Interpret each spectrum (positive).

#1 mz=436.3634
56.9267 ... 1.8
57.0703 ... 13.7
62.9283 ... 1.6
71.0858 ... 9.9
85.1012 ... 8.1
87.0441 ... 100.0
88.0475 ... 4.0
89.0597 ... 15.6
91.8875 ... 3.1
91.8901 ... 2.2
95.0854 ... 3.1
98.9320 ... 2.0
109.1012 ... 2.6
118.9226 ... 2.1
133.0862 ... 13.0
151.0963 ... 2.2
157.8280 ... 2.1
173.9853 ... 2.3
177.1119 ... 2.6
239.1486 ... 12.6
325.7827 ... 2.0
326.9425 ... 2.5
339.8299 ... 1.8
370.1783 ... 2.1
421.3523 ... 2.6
Likely formula C23H46O6 ([M+NH4]+, ion C23H50NO6+). Estimated probability 0.82. RT 6.7 min.
Possible structures for C23H46O6 [M+NH4]+ (probability): 48% 2-[2-[2-(2-tridecoxyethoxy)ethoxy]ethoxy]ethyl acetate, CCCCCCCCCCCCCOCCOCCOCCOCCOC(C)=O; 52% not listed
Peak assignments: 57.0703: C4H9+; 71.0858: C5H11+; 85.1012: C6H13+; 87.0441: C4H7O2+; 239.1486: C10H23O6+

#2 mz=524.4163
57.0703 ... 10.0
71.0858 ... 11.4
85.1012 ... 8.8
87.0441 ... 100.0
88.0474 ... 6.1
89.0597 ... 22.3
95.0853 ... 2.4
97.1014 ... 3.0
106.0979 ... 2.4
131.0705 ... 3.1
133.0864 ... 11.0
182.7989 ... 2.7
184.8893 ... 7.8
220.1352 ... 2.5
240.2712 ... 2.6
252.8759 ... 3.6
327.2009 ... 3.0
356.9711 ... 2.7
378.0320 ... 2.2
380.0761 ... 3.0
Ion formula probably C27H58NO8+. This spectrum alone may not be enough to confirm it. Estimated probability 0.51. RT 6.7 min.
Peak assignments: 57.0703: C4H9+; 71.0858: C5H11+; 85.1012: C6H13+; 87.0441: C4H7O2+

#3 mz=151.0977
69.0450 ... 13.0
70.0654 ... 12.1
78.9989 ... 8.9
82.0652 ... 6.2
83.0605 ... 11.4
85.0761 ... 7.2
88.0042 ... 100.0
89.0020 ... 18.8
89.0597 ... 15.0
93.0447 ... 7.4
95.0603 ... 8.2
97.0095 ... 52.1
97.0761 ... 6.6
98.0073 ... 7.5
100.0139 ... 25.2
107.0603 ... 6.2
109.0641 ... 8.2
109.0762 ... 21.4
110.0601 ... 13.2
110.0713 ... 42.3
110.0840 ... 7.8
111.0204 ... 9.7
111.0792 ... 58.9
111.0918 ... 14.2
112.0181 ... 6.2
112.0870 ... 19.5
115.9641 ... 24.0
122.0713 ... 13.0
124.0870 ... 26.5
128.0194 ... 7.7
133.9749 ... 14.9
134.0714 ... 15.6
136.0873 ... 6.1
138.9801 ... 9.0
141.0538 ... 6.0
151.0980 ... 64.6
Ion formula C7H11N4+; adduct and structure open. A better scan would help confirm this. RT 6.8 min.

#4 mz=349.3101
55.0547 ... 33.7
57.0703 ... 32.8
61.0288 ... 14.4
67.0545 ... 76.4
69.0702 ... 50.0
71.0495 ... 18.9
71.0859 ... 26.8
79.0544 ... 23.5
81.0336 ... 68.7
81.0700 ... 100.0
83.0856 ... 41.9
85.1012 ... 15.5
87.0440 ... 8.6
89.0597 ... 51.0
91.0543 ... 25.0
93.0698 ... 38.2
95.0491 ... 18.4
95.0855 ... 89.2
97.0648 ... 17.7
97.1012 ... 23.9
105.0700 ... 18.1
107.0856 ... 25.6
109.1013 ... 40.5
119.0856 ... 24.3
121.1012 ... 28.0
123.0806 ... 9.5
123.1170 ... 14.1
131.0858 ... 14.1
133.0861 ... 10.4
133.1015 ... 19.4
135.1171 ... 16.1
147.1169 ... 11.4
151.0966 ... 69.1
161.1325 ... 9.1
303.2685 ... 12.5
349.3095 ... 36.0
Ion formula C23H41O2+; adduct and structure open. Class: Fatty Acyls. Estimated probability 0.99. RT 6.9 min.
Peak assignments: 55.0547: C4H7+; 57.0703: C4H9+; 61.0288: C2H5O2+; 67.0545: C5H7+; 69.0702: C5H9+; 71.0495: C4H7O+; 71.0859: C5H11+; 79.0544: C6H7+; 81.0336: C5H5O+; 81.0700: C6H9+; 83.0856: C6H11+; 85.1012: C6H13+; 87.0440: C4H7O2+; 91.0543: C7H7+; 93.0698: C7H9+; 95.0491: C6H7O+; 95.0855: C7H11+; 97.0648: C6H9O+; 97.1012: C7H13+; 105.0700: C8H9+; 107.0856: C8H11+; 109.1013: C8H13+; 119.0856: C9H11+; 121.1012: C9H13+; 123.0806: C8H11O+; 123.1170: C9H15+; 131.0858: C10H11+; 133.1015: C10H13+; 135.1171: C10H15+; 147.1169: C11H15+; 161.1325: C12H17+; 303.2685: C21H35O+ (loss of C2H6O); 349.3095: precursor

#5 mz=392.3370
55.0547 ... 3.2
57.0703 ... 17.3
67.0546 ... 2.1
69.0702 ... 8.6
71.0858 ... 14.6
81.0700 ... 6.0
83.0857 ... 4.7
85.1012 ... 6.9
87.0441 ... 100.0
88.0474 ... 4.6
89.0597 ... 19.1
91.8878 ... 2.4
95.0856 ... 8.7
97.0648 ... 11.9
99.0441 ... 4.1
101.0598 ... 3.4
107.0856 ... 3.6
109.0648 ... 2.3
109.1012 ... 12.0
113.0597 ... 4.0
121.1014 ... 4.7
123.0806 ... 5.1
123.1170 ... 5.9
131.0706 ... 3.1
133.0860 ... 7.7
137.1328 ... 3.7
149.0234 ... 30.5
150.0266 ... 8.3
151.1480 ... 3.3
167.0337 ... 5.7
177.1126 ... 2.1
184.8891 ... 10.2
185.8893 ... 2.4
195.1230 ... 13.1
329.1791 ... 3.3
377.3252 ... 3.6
Fragments with one fitting formula: 133.0860 C6H13O3+, 123.1170 C9H15+, 123.0806 C8H11O+, 109.1012 C8H13+, 97.0648 C6H9O+, 95.0856 C7H11+, 89.0597 C4H9O2+, 87.0441 C4H7O2+, 85.1012 C6H13+, 81.0700 C6H9+, 71.0858 C5H11+, 69.0702 C5H9+, 57.0703 C4H9+. RT 6.9 min.

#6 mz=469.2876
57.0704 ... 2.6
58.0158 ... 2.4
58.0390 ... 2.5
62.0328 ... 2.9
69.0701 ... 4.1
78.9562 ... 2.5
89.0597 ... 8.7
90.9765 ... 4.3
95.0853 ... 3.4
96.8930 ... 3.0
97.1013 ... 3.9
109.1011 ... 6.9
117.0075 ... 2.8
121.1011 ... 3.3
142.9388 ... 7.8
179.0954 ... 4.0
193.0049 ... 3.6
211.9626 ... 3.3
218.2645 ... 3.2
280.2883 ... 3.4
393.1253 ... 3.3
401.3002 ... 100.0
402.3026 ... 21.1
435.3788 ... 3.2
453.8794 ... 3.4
Fragments with one fitting formula: 109.1011 C8H13+, 89.0597 C4H9O2+. RT 7.0 min.

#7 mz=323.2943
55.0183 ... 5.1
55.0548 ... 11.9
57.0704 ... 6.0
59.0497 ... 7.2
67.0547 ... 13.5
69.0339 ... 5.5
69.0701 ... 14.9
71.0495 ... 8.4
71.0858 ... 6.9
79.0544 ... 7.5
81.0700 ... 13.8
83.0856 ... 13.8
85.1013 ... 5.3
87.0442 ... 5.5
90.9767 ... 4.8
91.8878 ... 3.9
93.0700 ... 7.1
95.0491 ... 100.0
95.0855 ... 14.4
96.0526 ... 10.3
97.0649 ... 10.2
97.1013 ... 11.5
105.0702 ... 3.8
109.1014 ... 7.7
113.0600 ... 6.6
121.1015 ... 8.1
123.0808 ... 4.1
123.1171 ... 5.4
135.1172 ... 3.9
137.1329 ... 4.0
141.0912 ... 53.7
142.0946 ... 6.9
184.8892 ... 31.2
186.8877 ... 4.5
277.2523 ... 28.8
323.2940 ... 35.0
Likely formula C21H38O2 ([M+H]+, ion C21H39O2+). Estimated probability 0.84. RT 7.0 min.
Peak assignments: 55.0183: C3H3O+; 55.0548: C4H7+; 57.0704: C4H9+; 59.0497: C3H7O+; 67.0547: C5H7+; 69.0339: C4H5O+; 69.0701: C5H9+; 71.0495: C4H7O+; 71.0858: C5H11+; 79.0544: C6H7+; 81.0700: C6H9+; 83.0856: C6H11+; 85.1013: C6H13+; 87.0442: C4H7O2+; 93.0700: C7H9+; 95.0491: C6H7O+; 95.0855: C7H11+; 97.0649: C6H9O+; 97.1013: C7H13+; 109.1014: C8H13+; 113.0600: C6H9O2+; 121.1015: C9H13+; 123.0808: C8H11O+; 123.1171: C9H15+; 141.0912: C8H13O2+; 277.2523: C19H33O+ (loss of C2H6O); 323.2940: precursor

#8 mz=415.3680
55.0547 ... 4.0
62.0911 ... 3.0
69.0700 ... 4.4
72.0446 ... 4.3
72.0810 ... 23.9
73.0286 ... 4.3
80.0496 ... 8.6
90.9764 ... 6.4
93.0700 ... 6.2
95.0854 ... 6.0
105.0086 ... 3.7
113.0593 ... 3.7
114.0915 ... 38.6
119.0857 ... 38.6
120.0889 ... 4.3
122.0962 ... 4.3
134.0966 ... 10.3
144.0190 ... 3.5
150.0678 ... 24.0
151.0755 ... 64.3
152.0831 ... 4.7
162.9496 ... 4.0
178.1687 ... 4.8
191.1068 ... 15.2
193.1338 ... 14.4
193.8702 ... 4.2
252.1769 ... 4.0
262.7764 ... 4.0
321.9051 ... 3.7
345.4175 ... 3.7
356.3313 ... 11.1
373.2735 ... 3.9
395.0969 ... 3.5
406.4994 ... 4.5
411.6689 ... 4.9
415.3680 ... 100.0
Fragments with one fitting formula: 151.0755 C9H11O2+, 134.0966 C9H12N+, 122.0962 C8H12N+, 119.0857 C9H11+, 114.0915 C6H12NO+, 113.0593 C6H9O2+, 95.0854 C7H11+, 93.0700 C7H9+, 80.0496 C5H6N+, 73.0286 C3H5O2+, 72.0810 C4H10N+, 72.0446 C3H6NO+, 69.0700 C5H9+, 55.0547 C4H7+. RT 7.2 min.

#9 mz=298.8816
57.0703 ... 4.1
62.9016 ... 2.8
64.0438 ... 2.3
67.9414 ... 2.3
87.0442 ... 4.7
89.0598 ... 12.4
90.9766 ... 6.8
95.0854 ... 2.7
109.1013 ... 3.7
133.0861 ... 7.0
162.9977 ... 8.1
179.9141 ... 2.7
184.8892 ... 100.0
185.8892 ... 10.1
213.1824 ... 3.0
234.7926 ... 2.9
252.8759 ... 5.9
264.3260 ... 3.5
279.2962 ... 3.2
Reads as inorganic or metal-containing ion. Estimated probability 0.80. RT 7.3 min.

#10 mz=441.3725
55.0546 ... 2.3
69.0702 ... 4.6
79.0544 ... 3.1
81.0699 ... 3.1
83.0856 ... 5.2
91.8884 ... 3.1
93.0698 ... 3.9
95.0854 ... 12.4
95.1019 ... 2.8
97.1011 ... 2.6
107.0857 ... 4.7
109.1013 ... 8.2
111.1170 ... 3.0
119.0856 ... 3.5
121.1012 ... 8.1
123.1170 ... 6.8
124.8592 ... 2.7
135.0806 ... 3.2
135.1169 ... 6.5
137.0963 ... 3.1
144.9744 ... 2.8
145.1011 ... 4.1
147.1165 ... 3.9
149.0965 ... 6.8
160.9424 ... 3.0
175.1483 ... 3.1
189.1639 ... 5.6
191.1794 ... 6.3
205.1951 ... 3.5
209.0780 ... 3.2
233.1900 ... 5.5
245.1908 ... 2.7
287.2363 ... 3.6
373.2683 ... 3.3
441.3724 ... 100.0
Likely 11-oxo-alpha-amyrin, CC1CCC2(C)CCC3(C)C(=CC(=O)C4C5(C)CCC(O)C(C)(C)C5CCC43C)C2C1C or a close isomer (C30H48O2, [M+H]+). Class: Prenol lipids. Estimated probability 0.74. RT 7.4 min.
Possible structures for C30H48O2 [M+H]+ (probability): 29% 11-oxo-alpha-amyrin, CC1CCC2(C)CCC3(C)C(=CC(=O)C4C5(C)CCC(O)C(C)(C)C5CCC43C)C2C1C; 19% 11-oxo-beta-amyrin, CC1(C)CCC2(C)CCC3(C)C(=CC(=O)C4C5(C)CCC(O)C(C)(C)C5CCC43C)C2C1; 4% CC1(C)CCC2(C)CCC3(C)C(C(=O)C=C4C5(C)CCC(O)C(C)(C)C5CCC43C)C2C1; 48% not listed
Peak assignments: 55.0546: C4H7+; 69.0702: C5H9+; 79.0544: C6H7+; 81.0699: C6H9+; 83.0856: C6H11+; 93.0698: C7H9+; 95.0854: C7H11+; 97.1011: C7H13+; 107.0857: C8H11+; 109.1013: C8H13+; 111.1170: C8H15+; 119.0856: C9H11+; 121.1012: C9H13+; 123.1170: C9H15+; 135.0806: C9H11O+; 135.1169: C10H15+; 137.0963: C9H13O+; 145.1011: C11H13+; 147.1165: C11H15+; 149.0965: C10H13O+; 175.1483: C13H19+; 189.1639: C14H21+; 191.1794: C14H23+; 205.1951: C15H25+; 233.1900: C16H25O+; 245.1908: C17H25O+; 287.2363: C20H31O+; 441.3724: precursor

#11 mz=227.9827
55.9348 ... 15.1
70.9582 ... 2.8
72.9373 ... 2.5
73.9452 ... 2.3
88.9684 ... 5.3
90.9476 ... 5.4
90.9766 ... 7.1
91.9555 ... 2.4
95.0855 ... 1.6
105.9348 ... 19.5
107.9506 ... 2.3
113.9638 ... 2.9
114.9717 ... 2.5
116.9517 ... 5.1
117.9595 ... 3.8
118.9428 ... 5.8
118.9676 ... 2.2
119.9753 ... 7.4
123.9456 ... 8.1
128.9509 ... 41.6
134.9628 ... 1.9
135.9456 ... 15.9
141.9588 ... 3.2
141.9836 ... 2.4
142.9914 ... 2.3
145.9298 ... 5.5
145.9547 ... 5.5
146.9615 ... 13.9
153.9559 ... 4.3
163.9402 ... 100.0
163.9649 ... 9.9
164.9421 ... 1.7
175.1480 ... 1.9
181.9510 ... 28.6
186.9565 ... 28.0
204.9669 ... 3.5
Reads as inorganic or metal-containing ion. Estimated probability 0.80. RT 8.6 min.

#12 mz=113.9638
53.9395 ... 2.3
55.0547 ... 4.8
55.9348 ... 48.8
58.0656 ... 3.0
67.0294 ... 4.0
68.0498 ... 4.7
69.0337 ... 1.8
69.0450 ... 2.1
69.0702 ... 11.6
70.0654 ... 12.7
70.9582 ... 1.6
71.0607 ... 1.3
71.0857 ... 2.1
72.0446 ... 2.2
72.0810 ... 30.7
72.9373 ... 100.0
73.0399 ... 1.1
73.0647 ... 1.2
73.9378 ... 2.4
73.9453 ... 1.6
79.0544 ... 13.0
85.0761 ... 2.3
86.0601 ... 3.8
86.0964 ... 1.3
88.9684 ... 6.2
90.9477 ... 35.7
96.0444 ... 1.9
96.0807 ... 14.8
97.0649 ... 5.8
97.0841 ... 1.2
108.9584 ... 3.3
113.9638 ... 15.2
Reads as iron adduct ion (FeC2H4NO+). Estimated probability 0.97. RT 9.1 min.

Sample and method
Organism or sample type: Homo sapiens
MS platform: Q Exactive
Clinical group: schizophrenia
Material: stool
Method: positive mode, Q Exactive
Data set: Schizophrenia and aging study
MassIVE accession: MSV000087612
